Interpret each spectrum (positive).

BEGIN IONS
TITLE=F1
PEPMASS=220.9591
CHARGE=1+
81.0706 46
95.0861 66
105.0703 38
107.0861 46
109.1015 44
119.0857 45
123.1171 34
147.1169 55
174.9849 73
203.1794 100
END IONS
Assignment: No confident match or formula. Observed at 15.8 min.

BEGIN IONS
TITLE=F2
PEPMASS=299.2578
71.0862 20 C5H11+
81.0706 16 C6H9+
83.0861 9 C6H11+
85.1016 16 C6H13+
95.0860 29 C7H11+
97.1014 5 C7H13+
109.1016 10 C8H13+
111.1170 8 C8H15+
123.1166 6 C9H15+
299.2578 100 precursor
END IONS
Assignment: A weak lead: MG 15:0, C18H36O4, [M+H-H2O]+. Observed at 15.9 min.

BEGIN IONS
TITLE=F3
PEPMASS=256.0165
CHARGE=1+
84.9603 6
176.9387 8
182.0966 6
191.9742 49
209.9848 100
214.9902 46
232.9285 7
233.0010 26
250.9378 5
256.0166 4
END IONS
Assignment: Reads as inorganic or metal-containing ion. Observed at 15.6 min.

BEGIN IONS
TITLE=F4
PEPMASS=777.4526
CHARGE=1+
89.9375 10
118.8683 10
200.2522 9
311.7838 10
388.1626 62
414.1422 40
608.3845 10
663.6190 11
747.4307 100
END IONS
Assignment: Tentative composition C41H70KO11+. Another ion of the same compound would help confirm this. Observed at 15.2 min.

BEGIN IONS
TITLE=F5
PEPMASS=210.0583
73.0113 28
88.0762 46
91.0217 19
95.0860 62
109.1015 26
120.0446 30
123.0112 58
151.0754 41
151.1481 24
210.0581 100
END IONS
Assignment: By mass alone: 95.0860 C7H11+. Observed at 16.0 min.

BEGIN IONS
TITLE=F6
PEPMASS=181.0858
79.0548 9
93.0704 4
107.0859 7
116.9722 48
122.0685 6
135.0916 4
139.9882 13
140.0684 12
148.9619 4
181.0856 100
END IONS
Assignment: Ion C10H13O3+, likely [M+H]+ of C10H12O3; structure open. Observed at 15.9 min.

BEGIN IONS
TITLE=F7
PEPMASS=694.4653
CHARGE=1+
81.0706 31 C6H9+
95.0863 31 C7H11+
96.0894 10
109.1018 11 C8H13+
124.0373 10 C4H7NNaO2+
185.0427 10 C6H10NaO5+
268.0799 39 C10H15NNaO6+
286.0895 100 C10H17NNaO7+
287.0928 34
476.4460 10 C31H58NO2+
END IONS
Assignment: Tentative composition C40H65NNaO7+. Observed at 15.2 min.

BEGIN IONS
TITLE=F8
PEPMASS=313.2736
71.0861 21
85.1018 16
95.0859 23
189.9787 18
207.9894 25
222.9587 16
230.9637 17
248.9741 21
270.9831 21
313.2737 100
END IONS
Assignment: Tentative composition C19H37O3+. Observed at 15.7 min.

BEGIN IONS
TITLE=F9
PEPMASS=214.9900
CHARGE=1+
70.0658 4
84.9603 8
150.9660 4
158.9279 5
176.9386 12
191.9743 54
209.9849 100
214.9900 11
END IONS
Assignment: Reads as inorganic or metal-containing ion. Observed at 15.6 min.

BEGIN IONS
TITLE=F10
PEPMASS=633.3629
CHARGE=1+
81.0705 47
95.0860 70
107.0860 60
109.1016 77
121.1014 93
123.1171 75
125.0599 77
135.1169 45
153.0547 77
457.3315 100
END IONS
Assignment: Neutral losses: C6H8O6 to 457.3315. By mass alone: 153.0547 C8H9O3+, 135.1169 C10H15+, 125.0599 C7H9O2+, 123.1171 C9H15+, 121.1014 C9H13+, 109.1016 C8H13+, 107.0860 C8H11+, 95.0860 C7H11+. Observed at 15.5 min.

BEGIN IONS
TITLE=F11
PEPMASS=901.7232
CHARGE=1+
79.0548 8 C6H7+
81.0705 25 C6H9+
90.9771 13
93.0704 8 C7H9+
95.0860 18 C7H11+
109.1017 8 C8H13+
288.9218 9
599.5023 8 C37H68NaO4+
621.4860 24 C39H66NaO4+
901.7255 100 precursor
END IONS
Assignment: Tentative composition C57H98NaO6+. Observed at 15.5 min.

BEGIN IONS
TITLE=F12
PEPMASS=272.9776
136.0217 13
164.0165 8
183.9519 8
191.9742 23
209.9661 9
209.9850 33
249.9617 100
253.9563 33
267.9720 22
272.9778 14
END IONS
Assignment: Reads as inorganic or metal-containing ion. Observed at 15.9 min.

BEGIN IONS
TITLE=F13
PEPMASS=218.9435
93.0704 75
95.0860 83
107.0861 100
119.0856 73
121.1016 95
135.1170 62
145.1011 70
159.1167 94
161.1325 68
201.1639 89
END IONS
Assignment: No annotation. Observed at 15.8 min.

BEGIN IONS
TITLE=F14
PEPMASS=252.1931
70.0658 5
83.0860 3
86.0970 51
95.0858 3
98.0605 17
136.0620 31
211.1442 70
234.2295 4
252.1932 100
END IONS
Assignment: By mass alone: 136.0620 C5H6N5+. Commonly read as 136.0620 (protonated adenine), though other structures fit. Observed at 15.8 min.

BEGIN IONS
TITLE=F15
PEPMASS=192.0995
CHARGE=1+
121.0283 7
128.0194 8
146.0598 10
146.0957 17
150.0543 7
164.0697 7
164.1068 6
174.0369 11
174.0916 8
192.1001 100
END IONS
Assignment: Neutral losses: C2H4 to 164.0697. By mass alone: 146.0598 C9H8NO+. Observed at 15.8 min.

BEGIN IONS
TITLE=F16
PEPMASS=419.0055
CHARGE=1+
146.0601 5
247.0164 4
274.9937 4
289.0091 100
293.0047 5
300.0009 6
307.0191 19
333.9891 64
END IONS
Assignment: Reads as iron adduct ion (FeC17H15O9+). Observed at 15.7 min.

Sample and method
Sample origin: Streptomyces scabies
Acquired on: Q Exactive
Genotype: wild type
Extract: methanol
Medium: MYM
Title: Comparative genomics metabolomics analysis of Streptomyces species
